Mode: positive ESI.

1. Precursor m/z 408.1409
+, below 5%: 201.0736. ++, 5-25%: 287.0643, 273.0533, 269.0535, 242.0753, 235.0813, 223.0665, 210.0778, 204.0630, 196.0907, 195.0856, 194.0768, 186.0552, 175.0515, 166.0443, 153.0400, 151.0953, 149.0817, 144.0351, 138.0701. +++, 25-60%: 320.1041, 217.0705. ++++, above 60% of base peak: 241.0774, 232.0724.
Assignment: Ranked ion formulas (unconfirmed): C19H26N3O3S2+ (score 0.29, explains 93%). Observed at 123 s.

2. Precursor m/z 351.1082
++, 5-25%: 178.0591, 149.0599 [C9H9O2+], 146.0309, 117.0321. ++++, above 60% of base peak: 177.0542 [C10H9O3+], 145.0280 [C9H5O2+].
Assignment: The ion is C17H19O8+. Class: Cinnamic acids and derivatives. Observed at 235 s.
Ranked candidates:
- 3-O-Feruloylquinic acid, COc1cc(C=CC(=O)OC2CC(O)(C(=O)O)CC(O)C2O)ccc1O as [M+H-H2O]+: 0.30
- 3-Feruloyl-1,5-quinolactone, COc1cc(C=CC(=O)OC2CC3(O)CC(OC3=O)C2O)ccc1O as [M+H]+: 0.10
- 4-Feruloyl-1,5-quinolactone, COc1cc(C=CC(=O)OC2C(O)CC3(O)CC2OC3=O)ccc1O as [M+H]+: 0.08
- 4-Feruloylquinic acid, COc1cc(C=CC(=O)OC2C(O)CC(O)(C(=O)O)CC2O)ccc1O as [M+H-H2O]+: 0.07
- COc1cc(C=CC(=O)OC2CC(C(=O)O)=CC(O)C2O)ccc1O as [M+H]+: 0.04
- none of these: 0.41

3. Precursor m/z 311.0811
+, below 5%: 230.0796, 157.0476, 141.0524, 127.0500. ++, 5-25%: 311.0808 [C12H15N4O4S+ (precursor)], 245.1034 [C12H13N4O2+ loss of H2O2S], 218.0233 [C6H8N3O4S+ (*S(=O)(=O)Nc1cc(OC)nc(OC)n1)], 173.0583, 157.0793, 155.0682, 154.0604 [C6H8N3O2+ (*Nc1cc(OC)nc(OC)n1)], 92.0492 [C6H6N+ (*c1ccc(N)cc1)]. +++, 25-60%: 156.0111 [C6H6NO2S+ (*S(=O)(=O)c1ccc(N)cc1)], 108.0439 [C6H6NO+]. ++++, above 60% of base peak: 156.0763 [C6H10N3O2+ (*Nc1cc(OC)nc(OC)n1)].
Assignment: Likely Sulfadimethoxine, COc1cc(NS(=O)(=O)c2ccc(N)cc2)nc(OC)n1 (C12H14N4O4S, [M+H]+). Class: Benzene and substituted derivatives. Observed at 259 s.
Ranked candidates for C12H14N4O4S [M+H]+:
- Sulfadimethoxine, COc1cc(NS(=O)(=O)c2ccc(N)cc2)nc(OC)n1: 0.79
- sulphamoprine, COc1cc(OC)nc(NS(=O)(=O)c2ccc(N)cc2)n1: 0.09
- Sulfadoxine, COc1ncnc(NS(=O)(=O)c2ccc(N)cc2)c1OC: 0.05
- none of these: 0.07

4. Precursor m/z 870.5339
++, 5-25%: 552.3887, 551.3839, 440.3034, 439.2976, 434.2531, 433.2463 [C27H33N2O3+], 321.1635, 297.2177 [C16H29N2O3+], 155.0814 [C7H11N2O2+], 86.0953 [C5H12N+]. +++, 25-60%: 326.2179. ++++, above 60% of base peak: 438.2979, 325.2132, 320.1599.
Assignment: Best ion formula, uncertain: C45H72N7O10+. Observed at 403 s.

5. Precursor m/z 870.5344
++, 5-25%: 552.3777 [C33H50N3O4+], 551.3824 [C34H51N2O4+], 440.2981, 439.2999, 326.2174, 321.1614, 297.2178 [C16H29N2O3+], 155.0774. +++, 25-60%: 86.0970 [C5H12N+]. ++++, above 60% of base peak: 438.2980, 325.2114, 320.1599.
Assignment: Best ion formula, uncertain: C45H72N7O10+. Observed at 405 s.

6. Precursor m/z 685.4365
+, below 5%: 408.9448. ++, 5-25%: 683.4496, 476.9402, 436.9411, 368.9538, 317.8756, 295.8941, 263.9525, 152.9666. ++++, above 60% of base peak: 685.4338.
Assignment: The ion is C42H63NaO4P+. This ion alone may not settle the call. Observed at 702 s.

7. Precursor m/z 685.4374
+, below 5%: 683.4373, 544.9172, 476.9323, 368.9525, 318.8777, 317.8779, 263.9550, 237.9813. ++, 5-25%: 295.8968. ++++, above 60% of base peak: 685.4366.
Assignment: The ion is C42H63NaO4P+. This ion alone may not settle the call. Observed at 703 s.

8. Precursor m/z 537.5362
+, below 5%: 537.5374 [C34H69N2O2+ (precursor)], 300.3105, 195.9707. ++, 5-25%: 299.3056 [C18H39N2O+], 283.2831, 281.2955 [C18H37N2+]. ++++, above 60% of base peak: 282.2800 [C18H36NO+].
Assignment: [M+H]+ of C34H68N2O2; a weak lead is N-[2-(hexadecanoylamino)ethyl]hexadecanamide, CCCCCCCCCCCCCCCC(=O)NCCNC(=O)CCCCCCCCCCCCCCC or something close to it. Class: Fatty Acyls. Observed at 717 s.
Ranked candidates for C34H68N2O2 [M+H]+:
- N-[2-(hexadecanoylamino)ethyl]hexadecanamide, CCCCCCCCCCCCCCCC(=O)NCCNC(=O)CCCCCCCCCCCCCCC: 0.68
- none of these: 0.32

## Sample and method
Source given for the study: food metagenome
MS platform: maXis
Preparation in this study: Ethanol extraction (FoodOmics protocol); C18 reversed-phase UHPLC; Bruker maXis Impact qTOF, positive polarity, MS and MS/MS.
Material: coffee
Extract: ethanol
Method: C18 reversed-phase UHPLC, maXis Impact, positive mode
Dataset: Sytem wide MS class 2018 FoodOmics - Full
